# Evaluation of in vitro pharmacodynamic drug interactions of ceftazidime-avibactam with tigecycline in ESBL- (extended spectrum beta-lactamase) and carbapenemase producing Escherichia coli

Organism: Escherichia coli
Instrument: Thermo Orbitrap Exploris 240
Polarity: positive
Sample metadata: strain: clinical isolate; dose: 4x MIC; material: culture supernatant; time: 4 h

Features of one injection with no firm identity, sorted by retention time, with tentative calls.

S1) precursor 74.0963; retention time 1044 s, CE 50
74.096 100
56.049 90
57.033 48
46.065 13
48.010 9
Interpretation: Tentative composition C4H12N+. The spectrum may be mixed.

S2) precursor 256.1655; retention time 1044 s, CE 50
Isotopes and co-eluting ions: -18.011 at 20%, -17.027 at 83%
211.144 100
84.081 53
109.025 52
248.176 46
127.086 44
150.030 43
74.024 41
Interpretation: Ion formula C12H22N3O3+; adduct and structure open. Likely class: Carboxylic acids and derivatives. A better scan would help confirm this.
Annotated peaks: 74.024: C2H4NO2+ (loss of C10H18N2O); 84.081: C5H10N+ (loss of C7H12N2O3); 127.086: C6H11N2O+ (loss of C6H11NO2); 211.144: C11H19N2O2+ (loss of CH3NO)

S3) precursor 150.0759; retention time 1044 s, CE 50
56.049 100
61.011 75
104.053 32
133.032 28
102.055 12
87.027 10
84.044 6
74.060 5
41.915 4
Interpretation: Ion C5H12NO4+, likely [M+H]+ of C5H11NO4; structure open. Some main peaks are unassigned, so the spectrum may be mixed. The spectrum may be mixed.

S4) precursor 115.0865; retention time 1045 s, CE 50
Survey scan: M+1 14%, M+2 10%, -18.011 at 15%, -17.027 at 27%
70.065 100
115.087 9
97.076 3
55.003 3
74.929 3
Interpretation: Ion formula C5H11N2O+; adduct and structure open. Likely class: Carboxylic acids and derivatives.
Structure candidates, most likely first: Ornithine, NCCCC(N)C(=O)O as [M+H-H2O]+ (0.30); prolinamide, NC(=O)C1CCCN1 as [M+H]+ (0.08); 3-aminopiperidin-2-one, NC1CCCNC1=O as [M+H]+ (0.04); something else (0.58)
Annotated peaks: 70.065: C4H8N+ (loss of CH3NO); 115.087: C5H11N2O+ precursor

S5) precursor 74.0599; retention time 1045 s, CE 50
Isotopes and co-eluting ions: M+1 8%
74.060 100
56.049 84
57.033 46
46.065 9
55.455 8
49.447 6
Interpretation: Ion C3H8NO+, likely [M+H]+ of C3H7NO; structure open.
Structure candidates for C3H7NO [M+H]+, most likely first: Aminoacetone, CC(=O)CN (0.39); Propanamide, CCC(N)=O (0.09); 2-aminoprop-2-en-1-ol, C=C(N)CO (0.03); something else (0.49)
Annotated peaks: 46.065: C2H8N+ (loss of CO); 56.049: C3H6N+ (loss of H2O); 57.033: C3H5O+ (loss of NH3); 74.060: C3H8NO+ precursor

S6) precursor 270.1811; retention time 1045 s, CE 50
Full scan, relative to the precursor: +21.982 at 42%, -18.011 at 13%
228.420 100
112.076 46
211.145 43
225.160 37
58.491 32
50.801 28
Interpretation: Tentative composition C13H24N3O3+. Some main peaks are unassigned, so the spectrum may be mixed.

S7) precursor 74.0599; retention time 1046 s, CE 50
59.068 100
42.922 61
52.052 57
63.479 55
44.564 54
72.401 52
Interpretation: Tentative composition C3H8NO+. Some main peaks are unassigned, so the spectrum may be mixed.

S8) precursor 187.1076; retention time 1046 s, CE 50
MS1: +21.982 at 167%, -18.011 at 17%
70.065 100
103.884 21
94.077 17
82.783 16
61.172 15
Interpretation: Ion C8H15N2O3+, likely [M+H]+ of C8H14N2O3; structure open. Likely class: Carboxylic acids and derivatives.
Structure candidates for C8H14N2O3 [M+H]+, most likely first: Alanyl-proline, CC(N)C(=O)N1CCCC1C(=O)O (0.35); Methyl prolylglycinate, COC(=O)CNC(=O)C1CCCN1 (0.05); something else (0.60)
Annotated peaks: 70.065: C4H8N+ (loss of C4H7NO3)

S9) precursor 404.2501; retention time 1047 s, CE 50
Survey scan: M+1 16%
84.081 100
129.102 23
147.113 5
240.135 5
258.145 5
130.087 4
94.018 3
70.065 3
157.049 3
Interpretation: Tentatively lysylglutamyllysine, NCCCCC(N)C(=O)NC(CCC(=O)O)C(=O)NC(CCCCN)C(=O)O or a related isomer (C17H33N5O6, [M+H]+). Likely class: Polypeptides.
Structure candidates for C17H33N5O6 [M+H]+, most likely first: lysylglutamyllysine, NCCCCC(N)C(=O)NC(CCC(=O)O)C(=O)NC(CCCCN)C(=O)O (0.66); glutamyllysyllysine, NCCCCC(NC(=O)C(CCCCN)NC(=O)C(N)CCC(=O)O)C(=O)O (0.04); something else (0.30)
Annotated peaks: 84.081: C5H10N+; 129.102: C6H13N2O+; 147.113: C6H15N2O2+; 240.135: C11H18N3O3+ (loss of C6H16N2O3); 258.145: C11H20N3O4+ (loss of C6H14N2O2)

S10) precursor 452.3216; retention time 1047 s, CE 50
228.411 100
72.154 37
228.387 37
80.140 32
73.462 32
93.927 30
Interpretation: Tentative composition C22H46NO8+. A better scan would help confirm this. Some main peaks are unassigned, so the spectrum may be mixed.

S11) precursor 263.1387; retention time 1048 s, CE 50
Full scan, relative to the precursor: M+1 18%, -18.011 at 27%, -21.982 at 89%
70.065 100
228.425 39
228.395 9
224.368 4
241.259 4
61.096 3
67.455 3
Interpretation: Ion C14H19N2O3+, likely [M+H]+ of C14H18N2O3; structure open. A better scan would help confirm this.
Structure candidates for C14H18N2O3 [M+H]+, most likely first: Prolylyphenylalanine, O=C(O)C(Cc1ccccc1)NC(=O)C1CCCN1 (0.29); something else (0.71)
Annotated peaks: 70.065: C4H8N+ (loss of C10H11NO3)

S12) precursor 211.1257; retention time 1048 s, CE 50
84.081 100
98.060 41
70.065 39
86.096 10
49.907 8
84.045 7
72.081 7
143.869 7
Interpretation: Low-mass fragments fit 86.096 C5H12N+, 84.081 C5H10N+, 72.081 C4H10N+, 70.065 C4H8N+. Possible markers: 84.081 (lysine or pipecolate immonium), 70.065 (proline immonium). Formula: undetermined. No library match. The spectrum may be mixed.

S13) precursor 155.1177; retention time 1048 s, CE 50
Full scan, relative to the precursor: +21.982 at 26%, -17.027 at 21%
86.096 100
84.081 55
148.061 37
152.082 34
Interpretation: Ion C8H15N2O+, likely [M+H]+ of C8H14N2O; structure open.
Annotated peaks: 84.081: C5H10N+ (loss of C3H5NO); 86.096: C5H12N+ (loss of C3H3NO)

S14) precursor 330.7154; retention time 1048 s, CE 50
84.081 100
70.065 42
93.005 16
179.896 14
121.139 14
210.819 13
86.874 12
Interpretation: Low-mass fragments fit 84.081 C5H10N+, 70.065 C4H8N+. Possible markers: 84.081 (lysine or pipecolate immonium), 70.065 (proline immonium). Formula: undetermined. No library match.

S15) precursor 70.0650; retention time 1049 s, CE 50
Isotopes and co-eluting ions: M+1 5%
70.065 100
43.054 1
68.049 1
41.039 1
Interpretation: Ion formula C4H8N+; adduct and structure open.
Annotated peaks: 41.039: C3H5+ (loss of CH3N); 43.054: C3H7+ (loss of HCN); 70.065: C4H8N+ precursor

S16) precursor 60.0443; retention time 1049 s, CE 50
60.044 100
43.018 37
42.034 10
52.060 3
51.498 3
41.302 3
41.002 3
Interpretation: Ion C2H6NO+, likely [M+H]+ of C2H5NO; structure open.
Structure candidates for C2H5NO [M+H]+, most likely first: Acetamide, CC(N)=O (0.37); something else (0.63)
Annotated peaks: 42.034: C2H4N+ (loss of H2O); 43.018: C2H3O+ (loss of NH3); 60.044: C2H6NO+ precursor

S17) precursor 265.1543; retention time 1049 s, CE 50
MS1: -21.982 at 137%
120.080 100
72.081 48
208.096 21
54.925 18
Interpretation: Likely Valylphenylalanine, CC(C)C(N)C(=O)NC(Cc1ccccc1)C(=O)O or a close isomer (C14H20N2O3, [M+H]+). Likely class: Carboxylic acids and derivatives.
Structure candidates for C14H20N2O3 [M+H]+, most likely first: Valylphenylalanine, CC(C)C(N)C(=O)NC(Cc1ccccc1)C(=O)O (0.27); Phenylalanylvaline, CC(C)C(NC(=O)C(N)Cc1ccccc1)C(=O)O (0.09); something else (0.64)
Annotated peaks: 72.081: C4H10N+ (loss of C10H11NO3); 120.080: C8H10N+ (loss of C6H11NO3); 208.096: C11H14NO3+ (loss of C3H7N)

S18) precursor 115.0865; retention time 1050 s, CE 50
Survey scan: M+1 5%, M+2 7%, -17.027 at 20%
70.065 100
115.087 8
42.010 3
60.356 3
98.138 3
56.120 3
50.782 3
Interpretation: Ion formula C5H11N2O+; adduct and structure open. Likely class: Carboxylic acids and derivatives. A better scan would help confirm this.
Structure candidates, most likely first: Ornithine, NCCCC(N)C(=O)O as [M+H-H2O]+ (0.30); prolinamide, NC(=O)C1CCCN1 as [M+H]+ (0.06); 3-aminopiperidin-2-one, NC1CCCNC1=O as [M+H]+ (0.04); something else (0.60)
Annotated peaks: 70.065: C4H8N+ (loss of CH3NO); 115.087: C5H11N2O+ precursor

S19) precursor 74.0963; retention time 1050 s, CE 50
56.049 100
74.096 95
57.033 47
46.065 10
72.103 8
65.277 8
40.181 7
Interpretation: Tentative composition C4H12N+. The spectrum may be mixed.
